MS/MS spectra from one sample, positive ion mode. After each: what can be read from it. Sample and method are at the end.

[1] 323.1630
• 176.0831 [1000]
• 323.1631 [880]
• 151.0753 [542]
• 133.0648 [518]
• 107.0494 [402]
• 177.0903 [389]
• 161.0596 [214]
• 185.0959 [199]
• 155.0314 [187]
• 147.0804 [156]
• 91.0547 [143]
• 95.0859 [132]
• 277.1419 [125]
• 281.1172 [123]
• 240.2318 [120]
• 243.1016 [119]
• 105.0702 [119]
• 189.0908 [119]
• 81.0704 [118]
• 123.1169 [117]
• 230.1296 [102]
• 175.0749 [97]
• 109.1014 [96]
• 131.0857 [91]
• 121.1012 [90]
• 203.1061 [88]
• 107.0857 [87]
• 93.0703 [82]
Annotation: Losses from the precursor: C3H6 to 281.1172. Ranked ion formulas (unconfirmed): C21H23O3+ 0.55. If C21H23O3+: assigned ions: 281.1172 C18H17O3+, 243.1016 C15H15O3+, 203.1061 C13H15O2+, 189.0908 C12H13O2+, 185.0959 C13H13O+, 177.0903 C11H13O2+, 175.0749 C11H11O2+, 161.0596 C10H9O2+, 151.0753 C9H11O2+, 147.0804 C10H11O+, 133.0648 C9H9O+, 131.0857 C10H11+, 123.1169 C9H15+, 121.1012 C9H13+, 109.1014 C8H13+, 107.0857 C8H11+, 107.0494 C7H7O+, 105.0702 C8H9+, 95.0859 C7H11+, 93.0703 C7H9+, 91.0547 C7H7+, 81.0704 C6H9+. It comes off at 5.0 min.

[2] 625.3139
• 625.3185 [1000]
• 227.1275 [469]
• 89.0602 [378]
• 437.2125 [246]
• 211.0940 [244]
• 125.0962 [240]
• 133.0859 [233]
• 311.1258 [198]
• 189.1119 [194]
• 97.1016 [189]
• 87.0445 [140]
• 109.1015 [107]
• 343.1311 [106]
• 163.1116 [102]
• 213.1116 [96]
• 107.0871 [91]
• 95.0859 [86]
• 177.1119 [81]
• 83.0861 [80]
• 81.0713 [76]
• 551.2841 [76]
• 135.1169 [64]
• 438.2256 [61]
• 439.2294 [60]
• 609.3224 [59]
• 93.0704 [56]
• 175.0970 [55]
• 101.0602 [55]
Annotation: Small ions: 135.1169 C10H15+, 125.0962 C8H13O+, 109.1015 C8H13+, 101.0602 C5H9O2+, 97.1016 C7H13+, 95.0859 C7H11+, 93.0704 C7H9+, 89.0602 C4H9O2+, 87.0445 C4H7O2+, 83.0861 C6H11+. Possible markers: 89.0602 (polyethylene glycol unit). It comes off at 5.0 min.

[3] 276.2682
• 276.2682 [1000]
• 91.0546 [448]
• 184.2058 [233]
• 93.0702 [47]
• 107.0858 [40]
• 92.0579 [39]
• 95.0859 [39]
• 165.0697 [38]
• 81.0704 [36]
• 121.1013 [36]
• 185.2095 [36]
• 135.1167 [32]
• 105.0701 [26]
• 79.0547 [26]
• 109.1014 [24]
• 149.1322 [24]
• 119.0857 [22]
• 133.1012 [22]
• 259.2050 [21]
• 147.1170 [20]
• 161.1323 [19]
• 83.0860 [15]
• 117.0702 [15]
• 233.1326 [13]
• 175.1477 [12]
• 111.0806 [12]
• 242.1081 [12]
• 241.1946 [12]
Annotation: C19H34N+; most likely C19H34N as [M]+. No structure assigned. Likely class: Benzene and substituted derivatives. It comes off at 4.9 min.
Structure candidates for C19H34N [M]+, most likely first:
- 0.29 Benzyl-dimethyl-decylammonium, CCCCCCCCCC[N+](C)(C)Cc1ccccc1
- 0.71 none of these
Assigned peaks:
- 276.2682 = C19H34N+ (precursor)
- 184.2058 = C12H26N+ loss of C7H8
- 161.1323 = C12H17+
- 149.1322 = C11H17+
- 147.1170 = C11H15+
- 135.1167 = C10H15+
- 121.1013 = C9H13+
- 119.0857 = C9H11+
- 109.1014 = C8H13+
- 107.0858 = C8H11+
- 105.0701 = C8H9+
- 95.0859 = C7H11+
- 93.0702 = C7H9+
- 91.0546 = C7H7+
- 81.0704 = C6H9+
- 79.0547 = C6H7+

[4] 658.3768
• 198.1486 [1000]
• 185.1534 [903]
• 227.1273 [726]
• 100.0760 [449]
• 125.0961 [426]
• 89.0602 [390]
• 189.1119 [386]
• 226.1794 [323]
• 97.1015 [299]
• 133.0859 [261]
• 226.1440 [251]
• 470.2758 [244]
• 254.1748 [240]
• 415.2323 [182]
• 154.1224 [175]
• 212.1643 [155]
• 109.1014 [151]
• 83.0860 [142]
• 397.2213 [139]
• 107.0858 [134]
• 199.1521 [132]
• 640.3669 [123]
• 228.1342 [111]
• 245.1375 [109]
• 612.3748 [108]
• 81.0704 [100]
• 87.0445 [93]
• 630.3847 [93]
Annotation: Losses from the precursor: H2O to 640.3669. Ranked ion formulas (unconfirmed): C33H56NO12+ 0.58; C31H57NNaO12+ 0.17. If C33H56NO12+: assigned ions: 640.3669 C33H54NO11+, 630.3847 C32H56NO11+, 612.3748 C32H54NO10+, 470.2758 C24H40NO8+, 415.2323 C21H35O8+, 397.2213 C21H33O7+, 254.1748 C14H24NO3+, 245.1375 C12H21O5+, 227.1273 C12H19O4+, 226.1794 C13H24NO2+, 226.1440 C12H20NO3+, 212.1643 C12H22NO2+, 198.1486 C11H20NO2+, 189.1119 C9H17O4+, 185.1534 C11H21O2+, 154.1224 C9H16NO+, 125.0961 C8H13O+, 109.1014 C8H13+, 107.0858 C8H11+, 100.0760 C5H10NO+, 97.1015 C7H13+, 89.0602 C4H9O2+, 87.0445 C4H7O2+, 83.0860 C6H11+, 81.0704 C6H9+. It comes off at 4.9 min.

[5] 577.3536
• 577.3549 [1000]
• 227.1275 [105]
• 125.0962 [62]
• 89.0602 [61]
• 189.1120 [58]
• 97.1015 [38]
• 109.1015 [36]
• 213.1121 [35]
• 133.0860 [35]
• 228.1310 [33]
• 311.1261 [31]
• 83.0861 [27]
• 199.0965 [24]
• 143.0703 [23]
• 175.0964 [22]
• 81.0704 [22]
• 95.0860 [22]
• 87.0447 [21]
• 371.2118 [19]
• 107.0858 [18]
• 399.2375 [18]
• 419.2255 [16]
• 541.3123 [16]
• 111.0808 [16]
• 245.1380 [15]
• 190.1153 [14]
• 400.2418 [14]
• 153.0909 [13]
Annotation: Best ion formula, uncertain: C27H54NaO11+. This ion alone may not settle the call. It comes off at 4.9 min.
Assigned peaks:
- 577.3549 = C27H54NaO11+ (precursor)
- 419.2255 = C18H36NaO9+
- 399.2375 = C19H36NaO7+
- 245.1380 = C12H21O5+
- 227.1275 = C12H19O4+
- 213.1121 = C11H17O4+
- 199.0965 = C10H15O4+
- 189.1120 = C9H17O4+
- 175.0964 = C8H15O4+
- 153.0909 = C9H13O2+
- 143.0703 = C7H11O3+
- 125.0962 = C8H13O+
- 111.0808 = C7H11O+
- 109.1015 = C8H13+
- 107.0858 = C8H11+
- 97.1015 = C7H13+
- 95.0860 = C7H11+
- 89.0602 = C4H9O2+
- 87.0447 = C4H7O2+
- 83.0861 = C6H11+
- 81.0704 = C6H9+

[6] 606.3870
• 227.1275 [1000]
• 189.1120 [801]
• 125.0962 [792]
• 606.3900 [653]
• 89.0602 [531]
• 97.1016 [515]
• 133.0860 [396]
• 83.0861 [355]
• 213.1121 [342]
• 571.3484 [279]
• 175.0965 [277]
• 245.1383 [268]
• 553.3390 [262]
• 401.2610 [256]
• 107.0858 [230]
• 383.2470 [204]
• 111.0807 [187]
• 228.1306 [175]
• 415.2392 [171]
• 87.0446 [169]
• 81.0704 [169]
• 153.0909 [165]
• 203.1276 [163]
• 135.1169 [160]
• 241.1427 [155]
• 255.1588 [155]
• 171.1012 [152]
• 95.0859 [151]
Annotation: Losses from the precursor: H2O + NH3 to 571.3484. Small ions: 135.1169 C10H15+, 125.0962 C8H13O+, 111.0807 C7H11O+, 107.0858 C8H11+, 97.1016 C7H13+, 95.0859 C7H11+, 89.0602 C4H9O2+, 87.0446 C4H7O2+, 83.0861 C6H11+, 81.0704 C6H9+. Possible markers: 89.0602 (polyethylene glycol unit). It comes off at 5.0 min.

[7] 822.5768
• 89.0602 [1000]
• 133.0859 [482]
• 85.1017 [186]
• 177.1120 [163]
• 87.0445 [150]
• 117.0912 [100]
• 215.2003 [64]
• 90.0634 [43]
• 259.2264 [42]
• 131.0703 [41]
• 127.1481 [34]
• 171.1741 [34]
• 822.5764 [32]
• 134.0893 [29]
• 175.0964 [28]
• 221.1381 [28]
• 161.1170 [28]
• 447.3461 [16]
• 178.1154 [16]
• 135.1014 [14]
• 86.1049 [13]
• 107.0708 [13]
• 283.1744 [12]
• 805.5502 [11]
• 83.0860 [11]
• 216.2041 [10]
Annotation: [M+NH4]+ of C39H80O16; a weak lead is CCCCCCCCCOCCOCCOCCOCCOCCOCCOCCOCCOCCOCCOCCOCCOCCOCCOCCO or something close to it. Likely class: Organooxygen compounds. It comes off at 5.0 min.
Structure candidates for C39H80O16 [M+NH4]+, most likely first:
- 0.34 CCCCCCCCCOCCOCCOCCOCCOCCOCCOCCOCCOCCOCCOCCOCCOCCOCCOCCO
- 0.03 CCCCCCC(C)COCCOCCOCCOCCOCCOCCOCCOCCOCCOCCOCCOCCOCCOCCOCCO (in silico)
- 0.63 none of these
Assigned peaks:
- 822.5764 = C39H84NO16+ (precursor)
- 259.2264 = C15H31O3+
- 215.2003 = C13H27O2+
- 177.1120 = C8H17O4+
- 131.0703 = C6H11O3+
- 117.0912 = C6H13O2+
- 89.0602 = C4H9O2+
- 87.0445 = C4H7O2+
- 85.1017 = C6H13+

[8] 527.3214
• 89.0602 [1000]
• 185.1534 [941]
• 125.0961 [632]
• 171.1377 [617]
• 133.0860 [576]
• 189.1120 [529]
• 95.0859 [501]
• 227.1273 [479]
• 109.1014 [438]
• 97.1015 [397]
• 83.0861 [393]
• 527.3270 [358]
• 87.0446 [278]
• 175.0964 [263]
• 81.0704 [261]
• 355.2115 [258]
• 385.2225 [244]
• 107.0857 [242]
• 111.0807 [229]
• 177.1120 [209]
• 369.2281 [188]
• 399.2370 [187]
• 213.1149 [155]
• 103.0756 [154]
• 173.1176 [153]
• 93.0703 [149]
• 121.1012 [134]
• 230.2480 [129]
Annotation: Best ion formula, uncertain: C28H47O9+. This ion alone may not settle the call. It comes off at 5.0 min.
Assigned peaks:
- 527.3270 = C28H47O9+ (precursor)
- 399.2370 = C21H35O7+
- 385.2225 = C20H33O7+
- 369.2281 = C20H33O6+
- 355.2115 = C19H31O6+
- 227.1273 = C12H19O4+
- 189.1120 = C9H17O4+
- 185.1534 = C11H21O2+
- 177.1120 = C8H17O4+
- 175.0964 = C8H15O4+
- 173.1176 = C9H17O3+
- 171.1377 = C10H19O2+
- 125.0961 = C8H13O+
- 121.1012 = C9H13+
- 111.0807 = C7H11O+
- 109.1014 = C8H13+
- 107.0857 = C8H11+
- 103.0756 = C5H11O2+
- 97.1015 = C7H13+
- 95.0859 = C7H11+
- 93.0703 = C7H9+
- 89.0602 = C4H9O2+
- 87.0446 = C4H7O2+
- 83.0861 = C6H11+
- 81.0704 = C6H9+

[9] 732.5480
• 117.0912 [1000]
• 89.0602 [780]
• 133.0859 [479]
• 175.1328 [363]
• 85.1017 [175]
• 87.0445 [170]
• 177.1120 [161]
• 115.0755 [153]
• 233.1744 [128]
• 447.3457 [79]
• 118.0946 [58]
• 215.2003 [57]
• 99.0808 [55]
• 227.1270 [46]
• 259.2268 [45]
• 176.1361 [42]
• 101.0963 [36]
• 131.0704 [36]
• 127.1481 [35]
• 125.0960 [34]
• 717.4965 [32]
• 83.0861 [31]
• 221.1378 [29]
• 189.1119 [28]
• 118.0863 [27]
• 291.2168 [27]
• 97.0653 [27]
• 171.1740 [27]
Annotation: C36H78NO13+; most likely C36H74O13 as [M+NH4]+. No structure assigned. Likely class: Organooxygen compounds. It comes off at 5.0 min.
Assigned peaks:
- 259.2268 = C15H31O3+
- 233.1744 = C12H25O4+
- 227.1270 = C12H19O4+
- 215.2003 = C13H27O2+
- 177.1120 = C8H17O4+
- 175.1328 = C9H19O3+
- 117.0912 = C6H13O2+
- 115.0755 = C6H11O2+
- 99.0808 = C6H11O+
- 89.0602 = C4H9O2+
- 87.0445 = C4H7O2+
- 85.1017 = C6H13+

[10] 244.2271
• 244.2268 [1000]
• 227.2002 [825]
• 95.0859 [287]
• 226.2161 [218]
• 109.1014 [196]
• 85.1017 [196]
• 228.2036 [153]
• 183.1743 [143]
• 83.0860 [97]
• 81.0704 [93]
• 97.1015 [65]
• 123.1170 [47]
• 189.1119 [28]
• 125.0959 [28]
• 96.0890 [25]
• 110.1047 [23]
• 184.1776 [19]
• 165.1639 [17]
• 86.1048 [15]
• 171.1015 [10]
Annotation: [M+H]+ of C14H29NO2; a weak lead is N-lauroylethanolamine, CCCCCCCCCCCC(=O)NCCO or something close to it. Likely class: Organonitrogen compounds. It comes off at 5.0 min.
Structure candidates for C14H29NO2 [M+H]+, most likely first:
- 0.52 N-lauroylethanolamine, CCCCCCCCCCCC(=O)NCCO
- 0.11 N-(3-hydroxypropyl)undecanamide, CCCCCCCCCCC(=O)NCCCO
- 0.05 2-aminoethyl dodecanoate, CCCCCCCCCCCC(=O)OCCN
- 0.32 none of these
Assigned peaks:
- 244.2268 = C14H30NO2+ (precursor)
- 227.2002 = C14H27O2+ loss of NH3
- 226.2161 = C14H28NO+ loss of H2O
- 183.1743 = C12H23O+ loss of C2H7NO
- 123.1170 = C9H15+
- 109.1014 = C8H13+
- 97.1015 = C7H13+
- 95.0859 = C7H11+
- 85.1017 = C6H13+
- 83.0860 = C6H11+
- 81.0704 = C6H9+

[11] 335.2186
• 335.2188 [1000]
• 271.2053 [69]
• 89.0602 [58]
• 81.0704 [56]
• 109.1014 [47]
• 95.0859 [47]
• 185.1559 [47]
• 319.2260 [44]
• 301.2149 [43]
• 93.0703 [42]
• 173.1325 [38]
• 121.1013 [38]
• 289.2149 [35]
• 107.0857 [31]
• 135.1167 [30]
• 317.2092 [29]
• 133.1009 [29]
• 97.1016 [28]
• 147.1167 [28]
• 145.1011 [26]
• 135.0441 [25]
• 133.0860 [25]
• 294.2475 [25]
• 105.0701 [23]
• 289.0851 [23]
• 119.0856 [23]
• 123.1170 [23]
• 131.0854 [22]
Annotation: C18H32NaO4+; most likely C18H32O4 as [M+Na]+. No structure assigned. This scan alone may not settle the call. It comes off at 4.9 min.
Assigned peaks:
- 335.2188 = C18H32NaO4+ (precursor)
- 317.2092 = C18H30NaO3+ loss of H2O
- 289.2149 = C17H30NaO2+ loss of CH2O2
- 173.1325 = C13H17+
- 147.1167 = C11H15+
- 145.1011 = C11H13+
- 135.1167 = C10H15+
- 135.0441 = C8H7O2+
- 131.0854 = C10H11+
- 123.1170 = C9H15+
- 121.1013 = C9H13+
- 119.0856 = C9H11+
- 109.1014 = C8H13+
- 107.0857 = C8H11+
- 105.0701 = C8H9+
- 97.1016 = C7H13+
- 95.0859 = C7H11+
- 93.0703 = C7H9+
- 81.0704 = C6H9+

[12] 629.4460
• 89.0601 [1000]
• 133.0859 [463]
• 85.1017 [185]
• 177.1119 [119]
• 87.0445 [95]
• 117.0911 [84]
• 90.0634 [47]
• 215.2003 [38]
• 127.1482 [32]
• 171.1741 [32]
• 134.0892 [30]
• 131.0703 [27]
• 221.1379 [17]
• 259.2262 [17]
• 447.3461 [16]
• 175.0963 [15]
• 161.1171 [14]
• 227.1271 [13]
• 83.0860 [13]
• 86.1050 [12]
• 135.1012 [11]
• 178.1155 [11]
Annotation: [M+H]+ of C31H64O12; a weak lead is CCCCCCCCCOCCOCCOCCOCCOCCOCCOCCOCCOCCOCCOCCO or something close to it. It comes off at 5.0 min.
Structure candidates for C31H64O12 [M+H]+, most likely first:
- 0.38 CCCCCCCCCOCCOCCOCCOCCOCCOCCOCCOCCOCCOCCOCCO
- 0.62 none of these
Assigned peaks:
- 177.1119 = C8H17O4+
- 117.0911 = C6H13O2+
- 89.0601 = C4H9O2+
- 87.0445 = C4H7O2+
- 85.1017 = C6H13+

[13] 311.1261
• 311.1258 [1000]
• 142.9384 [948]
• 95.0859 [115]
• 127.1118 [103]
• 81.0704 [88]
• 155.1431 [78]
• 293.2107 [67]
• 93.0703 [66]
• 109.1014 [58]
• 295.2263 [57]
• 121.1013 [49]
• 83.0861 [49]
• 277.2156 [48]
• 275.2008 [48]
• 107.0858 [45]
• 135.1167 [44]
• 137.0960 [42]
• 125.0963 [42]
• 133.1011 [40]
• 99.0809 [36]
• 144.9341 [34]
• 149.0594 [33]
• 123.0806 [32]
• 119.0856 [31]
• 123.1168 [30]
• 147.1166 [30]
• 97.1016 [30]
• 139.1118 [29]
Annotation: Small ions: 155.1431 C10H19O+, 127.1118 C8H15O+, 121.1013 C9H13+, 109.1014 C8H13+, 95.0859 C7H11+, 93.0703 C7H9+, 83.0861 C6H11+, 81.0704 C6H9+. It comes off at 5.0 min.

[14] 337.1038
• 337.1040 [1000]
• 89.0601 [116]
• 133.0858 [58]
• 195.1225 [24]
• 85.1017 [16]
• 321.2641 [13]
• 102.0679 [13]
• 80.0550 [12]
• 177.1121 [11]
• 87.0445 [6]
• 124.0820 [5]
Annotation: Best ion formula, uncertain: C18H18NaO5+. It comes off at 5.0 min.
Assigned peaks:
- 337.1040 = C18H18NaO5+ (precursor)
- 87.0445 = C4H7O2+
- 85.1017 = C6H13+

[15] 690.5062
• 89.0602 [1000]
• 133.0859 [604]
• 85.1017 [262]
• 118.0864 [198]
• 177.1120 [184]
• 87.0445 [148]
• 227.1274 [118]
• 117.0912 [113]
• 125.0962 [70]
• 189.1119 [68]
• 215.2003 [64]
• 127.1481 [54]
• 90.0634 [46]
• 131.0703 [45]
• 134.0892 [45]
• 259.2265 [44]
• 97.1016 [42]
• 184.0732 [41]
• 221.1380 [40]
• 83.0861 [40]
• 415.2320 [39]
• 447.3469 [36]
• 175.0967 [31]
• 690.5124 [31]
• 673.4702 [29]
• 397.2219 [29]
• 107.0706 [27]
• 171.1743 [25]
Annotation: Ranked ion formulas (unconfirmed): C37H73NO8P+ 0.75. If right, neutral C37H72NO8P, [M+H]+. If C37H73NO8P+: fragments: 259.2265 C15H31O3+, 227.1274 C12H19O4+, 215.2003 C13H27O2+, 189.1119 C9H17O4+, 184.0732 C5H15NO4P+, 131.0703 C6H11O3+, 127.1481 C9H19+, 125.0962 C8H13O+, 118.0864 C5H12NO2+, 117.0912 C6H13O2+, 97.1016 C7H13+, 87.0445 C4H7O2+, 85.1017 C6H13+. It comes off at 5.0 min.

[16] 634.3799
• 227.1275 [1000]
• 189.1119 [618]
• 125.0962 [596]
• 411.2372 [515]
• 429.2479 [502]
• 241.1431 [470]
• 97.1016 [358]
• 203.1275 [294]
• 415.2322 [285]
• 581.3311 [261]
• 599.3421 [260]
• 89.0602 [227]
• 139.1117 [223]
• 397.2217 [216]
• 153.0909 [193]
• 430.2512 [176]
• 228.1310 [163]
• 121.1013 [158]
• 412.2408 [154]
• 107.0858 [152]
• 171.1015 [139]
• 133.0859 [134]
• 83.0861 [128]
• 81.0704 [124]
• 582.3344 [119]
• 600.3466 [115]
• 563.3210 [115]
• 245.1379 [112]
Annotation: Best ion formula, uncertain: C31H56NO12+. It comes off at 5.0 min.
Assigned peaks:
- 599.3421 = C31H51O11+ loss of H2O + NH3
- 581.3311 = C31H49O10+ loss of 2 H2O + NH3
- 563.3210 = C31H47O9+ loss of H9NO3
- 429.2479 = C22H37O8+
- 415.2322 = C21H35O8+
- 411.2372 = C22H35O7+
- 397.2217 = C21H33O7+
- 245.1379 = C12H21O5+
- 241.1431 = C13H21O4+
- 227.1275 = C12H19O4+
- 203.1275 = C10H19O4+
- 189.1119 = C9H17O4+
- 171.1015 = C9H15O3+
- 153.0909 = C9H13O2+
- 139.1117 = C9H15O+
- 125.0962 = C8H13O+
- 121.1013 = C9H13+
- 107.0858 = C8H11+
- 97.1016 = C7H13+
- 89.0602 = C4H9O2+
- 83.0861 = C6H11+
- 81.0704 = C6H9+

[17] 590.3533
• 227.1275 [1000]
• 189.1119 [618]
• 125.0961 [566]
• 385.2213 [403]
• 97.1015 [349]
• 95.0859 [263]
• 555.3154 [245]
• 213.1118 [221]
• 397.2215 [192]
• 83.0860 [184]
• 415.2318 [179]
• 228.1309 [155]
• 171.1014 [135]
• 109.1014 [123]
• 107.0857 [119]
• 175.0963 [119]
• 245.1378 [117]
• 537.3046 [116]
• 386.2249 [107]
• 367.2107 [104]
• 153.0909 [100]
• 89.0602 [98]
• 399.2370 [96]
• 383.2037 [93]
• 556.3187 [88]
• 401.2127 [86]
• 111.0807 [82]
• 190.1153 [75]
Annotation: Best ion formula, uncertain: C29H52NO11+. It comes off at 4.9 min.
Assigned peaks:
- 555.3154 = C29H47O10+ loss of H2O + NH3
- 537.3046 = C29H45O9+ loss of 2 H2O + NH3
- 415.2318 = C21H35O8+
- 399.2370 = C21H35O7+
- 397.2215 = C21H33O7+
- 385.2213 = C20H33O7+
- 367.2107 = C20H31O6+
- 245.1378 = C12H21O5+
- 227.1275 = C12H19O4+
- 213.1118 = C11H17O4+
- 189.1119 = C9H17O4+
- 175.0963 = C8H15O4+
- 171.1014 = C9H15O3+
- 153.0909 = C9H13O2+
- 125.0961 = C8H13O+
- 111.0807 = C7H11O+
- 109.1014 = C8H13+
- 107.0857 = C8H11+
- 97.1015 = C7H13+
- 95.0859 = C7H11+
- 89.0602 = C4H9O2+
- 83.0860 = C6H11+

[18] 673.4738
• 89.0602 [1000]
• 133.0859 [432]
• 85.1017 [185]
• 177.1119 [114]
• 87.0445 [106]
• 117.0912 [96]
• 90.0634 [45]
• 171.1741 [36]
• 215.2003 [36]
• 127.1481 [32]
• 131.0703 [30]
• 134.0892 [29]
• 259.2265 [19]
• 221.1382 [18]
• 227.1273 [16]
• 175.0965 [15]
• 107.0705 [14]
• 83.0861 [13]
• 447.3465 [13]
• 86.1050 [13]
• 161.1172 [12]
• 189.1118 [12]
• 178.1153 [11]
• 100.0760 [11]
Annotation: [M+H]+ of C33H68O13; a weak lead is CCCCCCCCCOCCOCCOCCOCCOCCOCCOCCOCCOCCOCCOCCOCCO or something close to it. It comes off at 5.0 min.
Structure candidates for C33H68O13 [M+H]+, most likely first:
- 0.41 CCCCCCCCCOCCOCCOCCOCCOCCOCCOCCOCCOCCOCCOCCOCCO
- 0.59 none of these
Assigned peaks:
- 177.1119 = C8H17O4+
- 117.0912 = C6H13O2+
- 89.0602 = C4H9O2+
- 87.0445 = C4H7O2+
- 85.1017 = C6H13+

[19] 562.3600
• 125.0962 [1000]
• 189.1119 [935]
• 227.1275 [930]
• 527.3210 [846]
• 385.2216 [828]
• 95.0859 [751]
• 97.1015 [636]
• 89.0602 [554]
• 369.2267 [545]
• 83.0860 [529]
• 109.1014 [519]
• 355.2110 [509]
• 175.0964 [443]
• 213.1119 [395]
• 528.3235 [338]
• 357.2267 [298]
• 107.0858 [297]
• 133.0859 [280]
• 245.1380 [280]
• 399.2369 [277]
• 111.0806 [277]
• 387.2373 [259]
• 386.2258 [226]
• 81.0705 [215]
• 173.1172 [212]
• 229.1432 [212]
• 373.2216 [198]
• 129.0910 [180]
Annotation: Best ion formula, uncertain: C28H52NO10+. It comes off at 4.9 min.
Assigned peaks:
- 527.3210 = C28H47O9+ loss of H2O + NH3
- 399.2369 = C21H35O7+
- 387.2373 = C20H35O7+
- 385.2216 = C20H33O7+
- 373.2216 = C19H33O7+
- 369.2267 = C20H33O6+
- 357.2267 = C19H33O6+
- 355.2110 = C19H31O6+
- 245.1380 = C12H21O5+
- 229.1432 = C12H21O4+
- 227.1275 = C12H19O4+
- 213.1119 = C11H17O4+
- 189.1119 = C9H17O4+
- 175.0964 = C8H15O4+
- 173.1172 = C9H17O3+
- 129.0910 = C7H13O2+
- 125.0962 = C8H13O+
- 111.0806 = C7H11O+
- 109.1014 = C8H13+
- 107.0858 = C8H11+
- 97.1015 = C7H13+
- 95.0859 = C7H11+
- 89.0602 = C4H9O2+
- 83.0860 = C6H11+
- 81.0705 = C6H9+

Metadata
Listed for the study as a whole: Homo sapiens, environmental samples
Mass spectrometer: Orbitrap (Q-Exactive)
Study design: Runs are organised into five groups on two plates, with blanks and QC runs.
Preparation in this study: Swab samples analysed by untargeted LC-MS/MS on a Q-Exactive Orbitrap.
Material: swab
